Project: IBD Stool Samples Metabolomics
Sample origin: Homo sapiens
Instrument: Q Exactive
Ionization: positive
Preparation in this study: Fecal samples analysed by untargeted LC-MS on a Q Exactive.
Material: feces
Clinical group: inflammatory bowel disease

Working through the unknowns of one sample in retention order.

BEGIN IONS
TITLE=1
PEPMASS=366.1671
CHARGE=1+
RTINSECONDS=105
120.0810 100 C8H10N+
166.0865 70 C9H12NO2+
86.0966 43 C5H12N+
136.0761 36 C8H10NO+
72.0811 31 C4H10N+
309.1577 31 C16H23NO5+•
155.0817 26 C7H11N2O2+
84.0810 20 C5H10N+
100.0759 19 C5H10NO+
70.0654 18 C4H8N+
END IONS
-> [M+H]+ of C17H23N3O6; a weak lead is Glu-Ala-Phe, CC(NC(=O)C(N)CCC(=O)O)C(=O)NC(Cc1ccccc1)C(=O)O or something close to it. Confidence 0.52.
Possible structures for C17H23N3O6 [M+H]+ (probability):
  Glu-Ala-Phe, CC(NC(=O)C(N)CCC(=O)O)C(=O)NC(Cc1ccccc1)C(=O)O (0.42)
  something else (0.58)

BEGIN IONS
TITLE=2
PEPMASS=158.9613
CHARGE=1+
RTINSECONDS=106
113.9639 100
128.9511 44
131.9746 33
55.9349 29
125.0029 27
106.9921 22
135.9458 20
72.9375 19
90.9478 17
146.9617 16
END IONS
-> Likely inorganic or metal-containing ion. Confidence 0.80.

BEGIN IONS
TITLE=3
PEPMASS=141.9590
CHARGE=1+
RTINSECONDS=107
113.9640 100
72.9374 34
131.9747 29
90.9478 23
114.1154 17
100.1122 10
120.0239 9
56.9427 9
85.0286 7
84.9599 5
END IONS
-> Likely inorganic or metal-containing ion. Confidence 0.80.

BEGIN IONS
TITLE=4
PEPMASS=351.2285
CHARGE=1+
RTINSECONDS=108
84.0810 100 C5H10N+
351.2282 67 precursor
222.1491 63 C13H20NO2+
130.0867 48 C6H12NO2+
120.0811 45 C8H10N+
204.1388 35 C13H18NO+
86.0966 30 C5H12N+
166.0867 28 C9H12NO2+
136.0763 26 C8H10NO+
70.0655 21 C4H8N+
END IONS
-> Tentative composition C19H31N2O4+. A better scan would help confirm this. Confidence 0.74.

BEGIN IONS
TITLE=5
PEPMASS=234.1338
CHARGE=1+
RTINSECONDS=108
104.0707 100 C4H10NO2+
234.1338 12 precursor
86.0966 11 C5H12N+
216.1232 11 C10H18NO4+ (loss of H2O)
146.1179 9 C7H16NO2+ (loss of C3H4O3)
202.1080 9 C9H16NO4+ (loss of CH4O)
88.0394 7 C3H6NO2+
184.0974 6 C9H14NO3+ (loss of CH6O2)
72.0448 6 C3H6NO+
114.0665 5
END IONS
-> Tentatively Methyl pantothenate, COC(=O)CCNC(=O)C(O)C(C)(C)CO (C10H19NO5, [M+H]+). Class: Carboxylic acids and derivatives. Confidence 0.64.
Possible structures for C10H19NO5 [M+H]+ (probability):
  Methyl pantothenate, COC(=O)CCNC(=O)C(O)C(C)(C)CO (0.64)
  something else (0.36)

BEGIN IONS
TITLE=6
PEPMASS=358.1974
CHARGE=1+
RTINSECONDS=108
116.0708 100 C5H10NO2+
86.0966 55 C5H12N+
215.1393 33 C10H19N2O3+
132.1023 30 C6H14NO2+
182.1292 24 C9H16N3O+
70.0655 24 C4H8N+
183.1133 23 C9H15N2O2+
197.1291 18 C10H17N2O2+
72.0811 15 C4H10N+
341.2185 13
END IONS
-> [M+H]+ of C16H27N3O6; a weak lead is Glu-Leu-Pro, CC(C)CC(NC(=O)C(N)CCC(=O)O)C(=O)N1CCCC1C(=O)O or something close to it. Confidence 0.52.
Possible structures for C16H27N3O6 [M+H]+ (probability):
  Glu-Leu-Pro, CC(C)CC(NC(=O)C(N)CCC(=O)O)C(=O)N1CCCC1C(=O)O (0.40)
  Glu-Ile-Pro, CCC(C)C(NC(=O)C(N)CCC(=O)O)C(=O)N1CCCC1C(=O)O (0.05)
  something else (0.55)

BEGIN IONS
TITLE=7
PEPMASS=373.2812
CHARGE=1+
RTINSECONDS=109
129.1026 100 C6H13N2O+
84.0810 75 C5H10N+
86.0966 27 C5H12N+
373.2813 23 precursor
72.0811 10 C4H10N+
70.0655 10 C4H8N+
197.1653 7 C11H21N2O+
242.1863 7 C12H24N3O2+
101.1075 6 C5H13N2+
224.1759 6 C12H22N3O+
END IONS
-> [M+H]+ of C18H36N4O4; a weak lead is Lys-Ile-Leu, CCC(C)C(NC(=O)C(N)CCCCN)C(=O)NC(CC(C)C)C(=O)O or something close to it. Confidence 0.52.

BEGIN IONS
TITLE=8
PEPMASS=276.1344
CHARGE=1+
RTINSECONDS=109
188.0711 100 C11H10NO2+ (loss of C3H8N2O)
205.0975 52 C11H13N2O2+ (loss of C3H5NO)
146.0604 13 C9H8NO+
189.0744 12
276.1343 12 precursor
99.0554 9 C4H7N2O+
206.1012 7
132.0811 6 C9H10N+
159.0919 5 C10H11N2+
130.0655 5 C9H8N+
END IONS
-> Likely Alanyl-tryptophan, CC(N)C(=O)NC(Cc1c[nH]c2ccccc12)C(=O)O or a close isomer (C14H17N3O3, [M+H]+). Confidence 0.74.
Possible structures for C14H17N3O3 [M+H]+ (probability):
  Alanyl-tryptophan, CC(N)C(=O)NC(Cc1c[nH]c2ccccc12)C(=O)O (0.74)
  something else (0.26)
